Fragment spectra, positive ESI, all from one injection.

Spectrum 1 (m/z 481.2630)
#1 481.2629 | 999 = C21H38N4NaO7+ (precursor)
#2 392.8610 | 31
#3 389.1152 | 26
#4 187.1434 | 38 = C9H19N2O2+
#5 185.1659 | 38 = C10H21N2O+
#6 147.1126 | 29 = C6H15N2O2+
#7 129.1024 | 103 = C6H13N2O+
#8 120.0807 | 47 = C8H10N+
#9 110.0715 | 33 = C5H8N3+
#10 91.9286 | 38
#11 86.0966 | 333 = C5H12N+
#12 84.0807 | 99 = C5H10N+
#13 72.0812 | 223 = C4H10N+
#14 70.0654 | 154 = C4H8N+
What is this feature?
Tentative composition C21H38N4NaO7+. Another ion of the same compound would help confirm this. Retention time: 164 s.

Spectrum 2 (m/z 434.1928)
#1 434.1932 | 70 = C17H34NNaO8P+ (precursor)
#2 375.1187 | 619 = C14H25NaO8P+ (C3H9N lost)
#3 251.1256 | 120 = C12H20NaO4+
#4 146.9816 | 138 = C2H5NaO4P+
#5 129.1024 | 257
#6 123.9856 | 62
#7 120.0808 | 103 = C8H10N+
#8 110.0716 | 126
#9 104.1071 | 999 = C5H14NO+
#10 86.0965 | 609 = C5H12N+
#11 84.0810 | 233 = C5H10N+
#12 74.0600 | 67 = C3H8NO+
#13 72.0811 | 309 = C4H10N+
#14 70.0655 | 344 = C4H8N+
Identity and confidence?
Tentatively the lipid LPC 9:1;O (C17H34NO8P, [M+Na]+). Retention time: 160 s.

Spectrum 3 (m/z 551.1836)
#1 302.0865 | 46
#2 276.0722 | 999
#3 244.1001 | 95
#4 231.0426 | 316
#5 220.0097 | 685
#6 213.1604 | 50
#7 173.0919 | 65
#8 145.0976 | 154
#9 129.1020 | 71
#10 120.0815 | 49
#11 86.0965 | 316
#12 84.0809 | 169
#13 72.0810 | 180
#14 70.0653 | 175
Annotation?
Fragments with one fitting formula: 173.0919 C7H13N2O3+, 145.0976 C6H13N2O2+, 129.1020 C6H13N2O+, 86.0965 C5H12N+, 84.0809 C5H10N+, 72.0810 C4H10N+, 70.0653 C4H8N+. Possible markers: 86.0965 (leucine or isoleucine immonium), 84.0809 (lysine or pipecolate immonium), 70.0653 (proline immonium). Retention time: 180 s.

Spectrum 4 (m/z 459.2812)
#1 454.2067 | 60
#2 394.4207 | 66
#3 201.1229 | 77 = C9H17N2O3+
#4 133.0948 | 62
#5 133.0864 | 461 = C6H13O3+
#6 129.1023 | 224 = C6H13N2O+
#7 120.0807 | 81 = C8H10N+
#8 110.0713 | 116 = C5H8N3+
#9 102.0551 | 62 = C4H8NO2+
#10 89.0597 | 999 = C4H9O2+
#11 86.0965 | 549 = C5H12N+
#12 84.0810 | 358 = C5H10N+
#13 72.0810 | 139 = C4H10N+
#14 70.0654 | 503 = C4H8N+
Identity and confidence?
Likely formula C21H38N4O7 ([M+H]+, ion C21H39N4O7+). A better scan would help confirm this. Retention time: 164 s.

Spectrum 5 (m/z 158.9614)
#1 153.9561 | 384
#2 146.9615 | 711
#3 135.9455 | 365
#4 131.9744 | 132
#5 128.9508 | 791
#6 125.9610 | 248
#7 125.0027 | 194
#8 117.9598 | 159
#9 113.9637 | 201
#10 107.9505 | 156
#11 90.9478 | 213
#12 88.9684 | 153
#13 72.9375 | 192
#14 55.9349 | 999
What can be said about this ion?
Reads as inorganic or metal-containing ion. Retention time: 155 s.

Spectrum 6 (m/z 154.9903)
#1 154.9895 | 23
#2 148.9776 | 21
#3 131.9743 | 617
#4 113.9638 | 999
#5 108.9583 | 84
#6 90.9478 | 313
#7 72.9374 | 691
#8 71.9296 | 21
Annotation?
Reads as inorganic or metal-containing ion. Retention time: 170 s.

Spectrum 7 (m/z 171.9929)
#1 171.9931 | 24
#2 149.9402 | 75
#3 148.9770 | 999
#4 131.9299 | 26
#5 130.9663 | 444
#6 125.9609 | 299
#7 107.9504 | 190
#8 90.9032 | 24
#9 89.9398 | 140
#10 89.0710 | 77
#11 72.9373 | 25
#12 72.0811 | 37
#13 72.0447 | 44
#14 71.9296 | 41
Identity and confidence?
Reads as inorganic or metal-containing ion. Retention time: 180 s.

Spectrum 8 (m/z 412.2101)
#1 412.2089 | 113 = C17H35NO8P+ (precursor)
#2 258.1106 | 61 = C8H21NO6P+
#3 227.7853 | 51
#4 184.0733 | 999 = C5H15NO4P+
#5 166.1682 | 50
#6 129.1020 | 72
#7 120.0809 | 45 = C8H10N+
#8 110.0713 | 78
#9 104.1070 | 932 = C5H14NO+
#10 86.0965 | 346 = C5H12N+
#11 84.0812 | 66 = C5H10N+
#12 84.0445 | 75 = C4H6NO+
#13 72.0810 | 88 = C4H10N+
#14 70.0655 | 247 = C4H8N+
Which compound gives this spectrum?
Tentative composition C17H35NO8P+. Retention time: 158 s.

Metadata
Source: Mus musculus
Mass spectrometer: Q Exactive
Extract: methanol-water (1:1)
Material: esophagus
Method: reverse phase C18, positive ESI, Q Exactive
Dataset: ABX 3D Mouse Plates 1-16
Keywords: 3DMouse
